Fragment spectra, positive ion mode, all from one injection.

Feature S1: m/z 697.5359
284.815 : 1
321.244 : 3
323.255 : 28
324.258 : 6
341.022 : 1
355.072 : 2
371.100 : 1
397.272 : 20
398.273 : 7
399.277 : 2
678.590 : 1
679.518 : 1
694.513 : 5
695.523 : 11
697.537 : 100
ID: C42H74NaO6+; most likely C42H74O6 as [M+Na]+. No structure assigned. Class: Steroids and steroid derivatives. RT 566 s.
Peak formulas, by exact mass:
  m/z 323.255 C18H36NaO3+
  m/z 397.272 C24H38NaO3+
  m/z 697.537 C42H74NaO6+ (precursor)
Candidates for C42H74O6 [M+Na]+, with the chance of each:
  CCCCCCC(O)CCCCCCCCCCC(=O)OC1CCC2(C)C(CCC3C2CC(O)C2(C)C(C(C)CCC(=O)O)CCC32)C1 (in silico), p=14%
  CCCCCCC(O)CCCCCCCCCCC(=O)OC1CCC2(C)C(C1)CC(O)C1C2CCC2(C)C(C(C)CCC(=O)O)CCC12 (in silico), p=4%
  none of these, p=82%

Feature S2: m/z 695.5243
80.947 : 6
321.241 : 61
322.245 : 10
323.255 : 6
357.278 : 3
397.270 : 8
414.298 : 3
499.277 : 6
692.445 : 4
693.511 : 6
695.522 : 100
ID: Best ion formula, uncertain: C42H72NaO6+. This scan alone may not settle the call. RT 571 s.
Peak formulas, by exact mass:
  m/z 321.241 C18H34NaO3+
  m/z 323.255 C18H36NaO3+
  m/z 357.278 C24H37O2+
  m/z 397.270 C24H38NaO3+
  m/z 695.522 C42H72NaO6+ (precursor)

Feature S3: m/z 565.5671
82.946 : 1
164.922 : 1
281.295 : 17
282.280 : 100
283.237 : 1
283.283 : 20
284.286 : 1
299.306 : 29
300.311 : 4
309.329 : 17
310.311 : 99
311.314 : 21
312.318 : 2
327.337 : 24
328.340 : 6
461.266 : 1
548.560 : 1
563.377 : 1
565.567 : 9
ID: [M+H]+ of C36H72N2O2; probably N-[2-(hexadecanoylamino)ethyl]octadecanamide, CCCCCCCCCCCCCCCCCC(=O)NCCNC(=O)CCCCCCCCCCCCCCC or a near isomer. Class: Fatty Acyls. RT 572 s.
Peak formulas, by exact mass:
  m/z 281.295 C18H37N2+
  m/z 282.280 C18H36NO+
  m/z 299.306 C18H39N2O+
  m/z 310.311 C20H40NO+
  m/z 327.337 C20H43N2O+
  m/z 565.567 C36H73N2O2+ (precursor)
Candidates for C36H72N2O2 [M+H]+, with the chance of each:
  N-[2-(hexadecanoylamino)ethyl]octadecanamide, CCCCCCCCCCCCCCCCCC(=O)NCCNC(=O)CCCCCCCCCCCCCCC, p=73%
  none of these, p=27%

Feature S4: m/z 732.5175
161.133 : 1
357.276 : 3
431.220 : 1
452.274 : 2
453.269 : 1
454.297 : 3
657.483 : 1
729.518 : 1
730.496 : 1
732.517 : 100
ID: Composition C44H71NNaO6+; not identified further. Another ion of the same compound would help confirm this. RT 573 s.

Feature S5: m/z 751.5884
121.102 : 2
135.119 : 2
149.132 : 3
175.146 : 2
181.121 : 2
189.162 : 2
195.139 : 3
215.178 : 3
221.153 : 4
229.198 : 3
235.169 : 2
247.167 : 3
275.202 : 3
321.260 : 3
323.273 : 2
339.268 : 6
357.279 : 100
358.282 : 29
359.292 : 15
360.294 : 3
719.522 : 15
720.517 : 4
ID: Best ion formula, uncertain: C48H79O6+. The call may need more than this one scan. RT 575 s.
Peak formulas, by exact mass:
  m/z 221.153 C14H21O2+
  m/z 339.268 C24H35O+
  m/z 357.279 C24H37O2+
Candidates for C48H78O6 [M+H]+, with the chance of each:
  CC(CCC(=O)O)C1CCC2C3CCC4CC(OC(=O)CCC(C)C5CCC6C7CC(O)C8CC(O)CCC8(C)C7CCC56C)CCC4(C)C3CCC12C, p=7%
  CC(CCC(=O)OC1CCC2(C)C(CCC3C2CC(O)C2(C)C(C(C)CCC(=O)O)CCC32)C1)C1CCC2C3CCC4CC(O)CCC4(C)C3CCC12C, p=5%
  CC(CCC(=O)O)C1CCC2C3CCC4CC(OC(=O)CCC(C)C5CCC6C7CCC8CC(O)CCC8(C)C7CC(O)C56C)CCC4(C)C3CCC12C, p=4%
  CC(CCC(=O)OC1CCC2(C)C(C1)CC(O)C1C2CCC2(C)C(C(C)CCC(=O)O)CCC12)C1CCC2C3CCC4CC(O)CCC4(C)C3CCC12C (in silico), p=3%
  CC(CCC(=O)O)C1CCC2C3CCC4CC(OC(=O)CCC(C)C5CCC6C7C(O)CC8CC(O)CCC8(C)C7CCC56C)CCC4(C)C3CCC12C, p=3%
  none of these, p=78%

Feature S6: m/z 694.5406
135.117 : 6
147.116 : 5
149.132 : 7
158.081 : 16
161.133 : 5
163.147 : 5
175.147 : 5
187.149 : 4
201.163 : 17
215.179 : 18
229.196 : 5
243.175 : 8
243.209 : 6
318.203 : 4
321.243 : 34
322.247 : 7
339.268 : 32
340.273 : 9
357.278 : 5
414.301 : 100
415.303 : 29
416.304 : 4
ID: [M+H-H2O]+ of C44H73NO6; a weak lead is CCCCCC=CCC=CCCCCCCCC(=O)OC1CCC2(C)C(CCC3C2CC(O)C2(C)C(C(C)CCC(=O)NCC(=O)O)CCC32)C1 or something close to it. RT 577 s.
Peak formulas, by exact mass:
  m/z 135.117 C10H15+
  m/z 147.116 C11H15+
  m/z 149.132 C11H17+
  m/z 158.081 C7H12NO3+
  m/z 161.133 C12H17+
  m/z 175.147 C13H19+
  m/z 187.149 C14H19+
  m/z 201.163 C15H21+
  m/z 215.179 C16H23+
  m/z 243.175 C17H23O+
  m/z 321.243 C20H33O3+
  m/z 339.268 C24H35O+
  m/z 357.278 C24H37O2+
  m/z 414.301 C26H40NO3+
Candidates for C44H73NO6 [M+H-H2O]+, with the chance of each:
  CCCCCC=CCC=CCCCCCCCC(=O)OC1CCC2(C)C(CCC3C2CC(O)C2(C)C(C(C)CCC(=O)NCC(=O)O)CCC32)C1, p=56%
  none of these, p=44%

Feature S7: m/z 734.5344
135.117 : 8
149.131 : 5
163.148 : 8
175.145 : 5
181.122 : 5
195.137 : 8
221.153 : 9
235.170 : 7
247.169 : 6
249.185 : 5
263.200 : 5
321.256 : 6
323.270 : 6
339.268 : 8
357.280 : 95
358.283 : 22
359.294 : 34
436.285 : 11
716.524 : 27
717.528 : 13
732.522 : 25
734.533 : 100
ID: [M+Na]+ of C44H73NO6; a weak lead is CCCCCC=CCC=CCCCCCCCC(=O)OC1CCC2(C)C(CCC3C2CC(O)C2(C)C(C(C)CCC(=O)NCC(=O)O)CCC32)C1 or something close to it. Class: Steroids and steroid derivatives. This scan alone may not settle the call. RT 577 s.
Peak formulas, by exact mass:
  m/z 135.117 C10H15+
  m/z 163.148 C12H19+
  m/z 181.122 C11H17O2+
  m/z 195.137 C12H19O2+
  m/z 221.153 C14H21O2+
  m/z 247.169 C16H23O2+
  m/z 249.185 C16H25O2+
  m/z 263.200 C17H27O2+
  m/z 339.268 C24H35O+
  m/z 357.280 C24H37O2+
  m/z 359.294 C24H39O2+
  m/z 436.285 C28H38NO3+
  m/z 716.524 C44H71NNaO5+
  m/z 734.533 C44H73NNaO6+ (precursor)
Candidates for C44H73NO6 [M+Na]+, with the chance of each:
  CCCCCC=CCC=CCCCCCCCC(=O)OC1CCC2(C)C(CCC3C2CC(O)C2(C)C(C(C)CCC(=O)NCC(=O)O)CCC32)C1, p=50%
  none of these, p=50%

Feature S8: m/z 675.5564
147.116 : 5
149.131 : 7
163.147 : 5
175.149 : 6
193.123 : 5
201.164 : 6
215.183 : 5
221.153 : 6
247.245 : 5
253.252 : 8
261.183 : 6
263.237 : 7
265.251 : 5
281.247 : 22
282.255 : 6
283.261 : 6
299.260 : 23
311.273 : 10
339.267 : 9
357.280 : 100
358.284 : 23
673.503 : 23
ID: C42H75O6+; most likely C42H74O6 as [M+H]+. No structure assigned. Class: Steroids and steroid derivatives. This scan alone may not settle the call. RT 577 s.
Peak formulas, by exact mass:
  m/z 147.116 C11H15+
  m/z 163.147 C12H19+
  m/z 193.123 C12H17O2+
  m/z 201.164 C15H21+
  m/z 221.153 C14H21O2+
  m/z 253.252 C17H33O+
  m/z 263.237 C18H31O+
  m/z 281.247 C18H33O2+
  m/z 311.273 C23H35+
  m/z 357.280 C24H37O2+
Candidates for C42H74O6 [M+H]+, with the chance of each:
  CCCCCCC(O)CCCCCCCCCCC(=O)OC1CCC2(C)C(CCC3C2CC(O)C2(C)C(C(C)CCC(=O)O)CCC32)C1 (in silico), p=7%
  CCCCCCC(O)CCCCCCCCCCC(=O)OC1CCC2(C)C(C1)CC(O)C1C2CCC2(C)C(C(C)CCC(=O)O)CCC12 (in silico), p=5%
  none of these, p=88%

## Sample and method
Species: Homo sapiens
MS platform: maXis
Preparation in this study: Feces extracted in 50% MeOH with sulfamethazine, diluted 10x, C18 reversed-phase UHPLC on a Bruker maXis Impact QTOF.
Sample metadata: method: C18 RP-UHPLC, Bruker maXis Impact; extract: 50% methanol; clinical group: HIV infection with opioid and methamphetamine addiction; material: feces; treatment: with buffer
Project: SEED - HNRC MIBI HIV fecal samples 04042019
